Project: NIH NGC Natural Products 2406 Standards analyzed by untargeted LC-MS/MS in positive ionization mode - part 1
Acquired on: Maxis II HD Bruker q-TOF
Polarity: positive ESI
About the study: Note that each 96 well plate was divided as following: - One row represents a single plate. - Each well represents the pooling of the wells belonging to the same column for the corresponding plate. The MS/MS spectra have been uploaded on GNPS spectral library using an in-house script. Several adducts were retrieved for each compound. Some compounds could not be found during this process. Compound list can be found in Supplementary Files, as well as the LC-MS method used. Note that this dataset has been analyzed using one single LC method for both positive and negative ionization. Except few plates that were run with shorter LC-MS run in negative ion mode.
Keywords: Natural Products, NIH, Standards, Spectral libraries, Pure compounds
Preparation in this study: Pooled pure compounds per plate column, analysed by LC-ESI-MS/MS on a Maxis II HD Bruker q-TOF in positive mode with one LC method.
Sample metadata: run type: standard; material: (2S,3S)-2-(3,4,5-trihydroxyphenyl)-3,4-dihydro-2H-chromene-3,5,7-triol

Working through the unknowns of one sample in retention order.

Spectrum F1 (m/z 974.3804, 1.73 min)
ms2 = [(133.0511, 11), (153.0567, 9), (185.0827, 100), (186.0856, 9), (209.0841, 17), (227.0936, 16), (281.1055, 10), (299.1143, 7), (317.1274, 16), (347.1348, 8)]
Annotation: Ion formula probably C40H64NO26+. (p = 0.67).
Assigned peaks: 133.0511 = C5H9O4+; 185.0827 = C9H13O4+; 299.1143 = C14H19O7+; 347.1348 = C15H23O9+

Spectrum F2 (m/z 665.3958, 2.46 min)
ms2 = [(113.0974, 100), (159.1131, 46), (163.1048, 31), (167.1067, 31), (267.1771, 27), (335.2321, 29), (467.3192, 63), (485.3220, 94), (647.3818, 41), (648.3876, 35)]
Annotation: Ion formula probably C36H57O11+. (p = 0.77).
Assigned peaks: 113.0974 = C7H13O+; 167.1067 = C10H15O2+; 485.3220 = C30H45O5+; 647.3818 = C36H55O10+

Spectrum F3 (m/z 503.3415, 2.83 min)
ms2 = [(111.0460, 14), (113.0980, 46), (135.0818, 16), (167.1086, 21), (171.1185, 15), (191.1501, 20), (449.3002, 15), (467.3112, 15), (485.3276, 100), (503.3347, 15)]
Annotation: Ion formula probably C30H47O6+. (p = 0.55).
Assigned peaks: 135.0818 = C9H11O+; 167.1086 = C10H15O2+; 171.1185 = C13H15+; 449.3002 = C30H41O3+; 467.3112 = C30H43O4+; 485.3276 = C30H45O5+; 503.3347 = C30H47O6+ (precursor)
Candidates for C30H48O7 [M+H-H2O]+, with the chance of each: Cucurbitacin IIb, CC(C)(O)CCC(=O)C(C)(O)C1C(O)CC2(C)C3CC=C4C(CC(O)C(O)C4(C)C)C3(C)C(=O)CC12C, p=0.10; not listed, p=0.90

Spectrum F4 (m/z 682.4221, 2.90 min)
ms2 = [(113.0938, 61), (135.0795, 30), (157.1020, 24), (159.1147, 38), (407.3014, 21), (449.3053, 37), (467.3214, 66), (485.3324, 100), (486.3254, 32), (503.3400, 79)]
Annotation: Ion formula probably C36H60NO11+. (p = 0.69).
Assigned peaks: 135.0795 = C9H11O+; 157.1020 = C12H13+; 407.3014 = C21H43O7+; 467.3214 = C23H47O9+; 485.3324 = C23H49O10+; 503.3400 = C30H47O6+

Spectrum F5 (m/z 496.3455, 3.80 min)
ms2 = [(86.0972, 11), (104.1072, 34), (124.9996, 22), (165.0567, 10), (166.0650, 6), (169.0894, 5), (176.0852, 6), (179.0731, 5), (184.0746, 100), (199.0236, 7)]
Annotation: Composition C24H51NO7P+; not identified further. Class: Glycerophospholipids. A better scan would help confirm this. (p = 0.97).
Assigned peaks: 86.0972 = C5H12N+; 104.1072 = C5H14NO+; 124.9996 = C2H6O4P+; 166.0650 = C12H8N+

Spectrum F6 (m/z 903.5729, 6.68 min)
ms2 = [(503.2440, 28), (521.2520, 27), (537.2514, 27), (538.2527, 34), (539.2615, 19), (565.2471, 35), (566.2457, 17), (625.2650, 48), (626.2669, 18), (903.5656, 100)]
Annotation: [M+H]+ of C55H74N4O7; a weak lead is C=Cc1c(C)c2cc3nc(c4c5nc(cc6[nH]c(cc1[nH]2)c(C)c6CC)C(C)=C5C(=O)OC4(O)C(=O)OC)C(CCC(=O)OCC=C(C)CCCC(C)CCCC(C)CCCC(C)C)C3C or something close to it. (p = 0.58).
Assigned peaks: 537.2514 = C32H33N4O4+; 565.2471 = C33H33N4O5+; 625.2650 = C35H37N4O7+; 903.5656 = C55H75N4O7+ (precursor)
Candidates for C55H74N4O7 [M+H]+, with the chance of each: C=Cc1c(C)c2cc3nc(c4c5nc(cc6[nH]c(cc1[nH]2)c(C)c6CC)C(C)=C5C(=O)OC4(O)C(=O)OC)C(CCC(=O)OCC=C(C)CCCC(C)CCCC(C)CCCC(C)C)C3C, p=0.58; not listed, p=0.42

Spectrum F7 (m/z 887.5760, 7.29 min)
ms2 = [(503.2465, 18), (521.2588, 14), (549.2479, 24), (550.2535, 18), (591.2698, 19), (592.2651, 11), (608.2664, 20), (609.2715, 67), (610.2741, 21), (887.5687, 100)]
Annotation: Ion formula probably C55H75N4O6+. (p = 0.56).
Assigned peaks: 549.2479 = C33H33N4O4+; 550.2535 = C35H36NO5+; 591.2698 = C38H39O6+; 592.2651 = C37H38NO6+; 609.2715 = C35H37N4O6+; 887.5687 = C55H75N4O6+ (precursor)
Candidates for C55H74N4O6 [M+H]+, with the chance of each: Bacteriochlorophyll B, CC=C1c2cc3[nH]c4c(c3C)C(=O)C(C(=O)OC)c4c3nc(cc4[nH]c(cc(n2)C1C)c(C(C)=O)c4C)C(C)C3CCC(=O)OCC=C(C)CCCC(C)CCCC(C)CCCC(C)C, p=0.23; C=Cc1c2[nH]c(c1C)C=C1NC(=C3c4[nH]c(c(C)c4C(=O)C3C(=O)OC)C=c3[nH]c(c(C=O)c3CC)=C2)C(CCC(=O)OCC=C(C)CCCC(C)CCCC(C)CCCC(C)C)C1C, p=0.04; C=Cc1c(=CO)c2cc3nc(c4c5nc(cc6[nH]c(cc1[nH]2)c(C)c6CC)=C(C)C5=C(O)C4C(=O)OC)C(CCC(=O)OCC=C(C)CCCC(C)CCCC(C)CCCC(C)C)C3C, p=0.03; not listed, p=0.70
